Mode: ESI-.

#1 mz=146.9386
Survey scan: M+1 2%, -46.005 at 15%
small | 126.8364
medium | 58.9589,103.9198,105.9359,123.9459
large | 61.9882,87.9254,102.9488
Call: Reads as inorganic or metal-containing ion. Estimated probability 0.80. Observed at 4.9 min. Energy setting: 57.

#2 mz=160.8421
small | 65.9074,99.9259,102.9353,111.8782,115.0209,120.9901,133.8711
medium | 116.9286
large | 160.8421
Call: Reads as inorganic or metal-containing ion. A better scan would help confirm this. Estimated probability 0.78. Observed at 4.9 min. Energy setting: 57.

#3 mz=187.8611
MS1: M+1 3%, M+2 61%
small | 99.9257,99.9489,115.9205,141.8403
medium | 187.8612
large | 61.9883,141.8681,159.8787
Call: Reads as inorganic or metal-containing ion. Estimated probability 0.80. Observed at 4.9 min. Energy setting: 57.

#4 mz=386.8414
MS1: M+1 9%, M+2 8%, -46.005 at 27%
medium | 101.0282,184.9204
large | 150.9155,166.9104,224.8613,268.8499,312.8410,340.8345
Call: Reads as inorganic or metal-containing ion. Estimated probability 0.80. Observed at 5.0 min. Energy setting: 57.

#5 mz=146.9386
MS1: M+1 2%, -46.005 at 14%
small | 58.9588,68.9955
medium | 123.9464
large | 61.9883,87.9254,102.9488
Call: Reads as inorganic or metal-containing ion. Estimated probability 0.80. Observed at 5.0 min. Energy setting: 57.

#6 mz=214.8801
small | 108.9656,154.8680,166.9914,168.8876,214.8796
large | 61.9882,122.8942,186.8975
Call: Reads as inorganic or metal-containing ion. Estimated probability 0.80. Observed at 4.9 min. Energy setting: 57.

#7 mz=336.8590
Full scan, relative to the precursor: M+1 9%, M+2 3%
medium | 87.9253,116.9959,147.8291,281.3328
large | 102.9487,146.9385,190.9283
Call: Reads as inorganic or metal-containing ion. Estimated probability 0.80. Observed at 5.0 min. Energy setting: 57.

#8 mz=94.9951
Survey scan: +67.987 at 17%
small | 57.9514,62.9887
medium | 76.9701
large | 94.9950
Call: C2HF2O2-; most likely C2H2F2O2 as [M-H]-. No structure assigned. Observed at 5.0 min. Energy setting: 57.

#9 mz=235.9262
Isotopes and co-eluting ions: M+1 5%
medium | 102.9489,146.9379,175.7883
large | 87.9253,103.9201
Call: Reads as inorganic or metal-containing ion. Estimated probability 0.80. Observed at 5.0 min. Energy setting: 57.

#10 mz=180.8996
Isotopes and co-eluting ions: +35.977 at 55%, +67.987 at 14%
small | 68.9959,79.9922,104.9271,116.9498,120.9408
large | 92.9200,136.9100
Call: Reads as inorganic or metal-containing ion. A better scan would help confirm this. Estimated probability 0.78. Observed at 5.0 min. Energy setting: 57.

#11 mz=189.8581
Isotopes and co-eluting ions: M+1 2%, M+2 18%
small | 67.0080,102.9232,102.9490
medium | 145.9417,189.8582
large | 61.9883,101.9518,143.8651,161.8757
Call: Reads as inorganic or metal-containing ion. Estimated probability 0.80. Observed at 4.9 min. Energy setting: 57.

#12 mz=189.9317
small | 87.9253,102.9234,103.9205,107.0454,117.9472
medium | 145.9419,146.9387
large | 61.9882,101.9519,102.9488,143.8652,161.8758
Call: Reads as inorganic or metal-containing ion. Estimated probability 0.80. The spectrum may be mixed. Observed at 5.0 min. Energy setting: 57.

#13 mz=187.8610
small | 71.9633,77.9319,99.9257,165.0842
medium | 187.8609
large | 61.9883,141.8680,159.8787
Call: Reads as inorganic or metal-containing ion. Estimated probability 0.80. Observed at 5.0 min. Energy setting: 57.

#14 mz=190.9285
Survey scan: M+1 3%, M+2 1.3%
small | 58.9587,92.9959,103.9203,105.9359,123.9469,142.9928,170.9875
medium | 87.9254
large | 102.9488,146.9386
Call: Reads as inorganic or metal-containing ion. Estimated probability 0.80. Observed at 5.0 min. Energy setting: 57.

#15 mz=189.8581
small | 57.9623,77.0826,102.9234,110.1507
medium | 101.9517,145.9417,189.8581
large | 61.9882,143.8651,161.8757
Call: Reads as inorganic or metal-containing ion. Estimated probability 0.80. Observed at 5.0 min. Energy setting: 57.

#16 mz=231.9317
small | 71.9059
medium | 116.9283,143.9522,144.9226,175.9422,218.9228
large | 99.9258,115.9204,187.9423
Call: Reads as inorganic or metal-containing ion. Estimated probability 0.80. Observed at 4.9 min. Energy setting: 57.

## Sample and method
Instrument: Thermo Q Exactive HF hybrid Orbitrap
Study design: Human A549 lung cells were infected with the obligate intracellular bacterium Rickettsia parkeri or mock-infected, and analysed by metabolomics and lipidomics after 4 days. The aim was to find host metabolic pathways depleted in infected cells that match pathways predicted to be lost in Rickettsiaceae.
This injection: run type: blank
Data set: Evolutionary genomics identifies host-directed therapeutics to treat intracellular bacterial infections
